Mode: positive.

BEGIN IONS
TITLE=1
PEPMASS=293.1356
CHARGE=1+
81.0700 2 C6H9+
95.0857 4 C7H11+
107.0857 5 C8H11+
119.0855 3 C9H11+
121.1012 5 C9H13+
125.0961 2 C8H13O+
135.0805 4 C9H11O+
137.0963 2 C9H13O+
145.1013 2 C11H13+
149.0962 6 C10H13O+
173.0966 2 C12H13O+
173.1327 4 C13H17+
187.1109 3
215.1436 8
219.1378 2 C14H19O2+ (H3NaO3 lost)
233.1160 4 C12H18NaO3+ (C2H4O2 lost)
233.1536 28
257.1897 2
261.1095 33 C13H18NaO4+ (CH4O lost)
275.1641 4
275.2002 9
293.1360 100 C14H22NaO5+ (precursor)
END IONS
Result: Ion formula probably C14H22NaO5+. This ion alone may not settle the call. Confidence 0.87. Eluted at 8.4 min.

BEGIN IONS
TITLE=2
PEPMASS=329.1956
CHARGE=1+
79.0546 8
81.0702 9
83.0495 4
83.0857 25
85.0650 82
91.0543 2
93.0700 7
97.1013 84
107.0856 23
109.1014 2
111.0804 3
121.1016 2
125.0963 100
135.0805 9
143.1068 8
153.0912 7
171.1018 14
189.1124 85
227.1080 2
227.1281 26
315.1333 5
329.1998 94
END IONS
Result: Candidate ion formulas, none certain: C17H29O6+, score 0.87. If C17H29O6+: peaks explained: 227.1281 C12H19O4+, 189.1124 C9H17O4+, 171.1018 C9H15O3+, 153.0912 C9H13O2+, 143.1068 C8H15O2+, 135.0805 C9H11O+, 125.0963 C8H13O+, 107.0856 C8H11+, 97.1013 C7H13+, 93.0700 C7H9+, 85.0650 C5H9O+, 83.0857 C6H11+, 83.0495 C5H7O+, 81.0702 C6H9+, 79.0546 C6H7+. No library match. Eluted at 8.4 min.

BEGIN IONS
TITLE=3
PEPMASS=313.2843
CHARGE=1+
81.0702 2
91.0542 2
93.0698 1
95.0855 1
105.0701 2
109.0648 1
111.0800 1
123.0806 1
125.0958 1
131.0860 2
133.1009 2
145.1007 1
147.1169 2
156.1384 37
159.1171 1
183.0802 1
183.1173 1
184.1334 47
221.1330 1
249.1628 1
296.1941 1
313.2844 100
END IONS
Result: By mass alone: 156.1384 C9H18NO+. Candidate ion formulas, none certain: C18H37N2O2+, score 0.31. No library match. Eluted at 8.6 min.

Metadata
Source: Pseudo-nitzschia delicatissima
Instrument: Q-Exactive
Study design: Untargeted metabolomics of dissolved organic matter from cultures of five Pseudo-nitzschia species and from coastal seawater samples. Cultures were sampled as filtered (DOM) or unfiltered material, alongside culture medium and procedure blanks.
Material: culture dissolved organic matter
Extract: unfiltered
Study: Pseudonitzschia Metabolomes
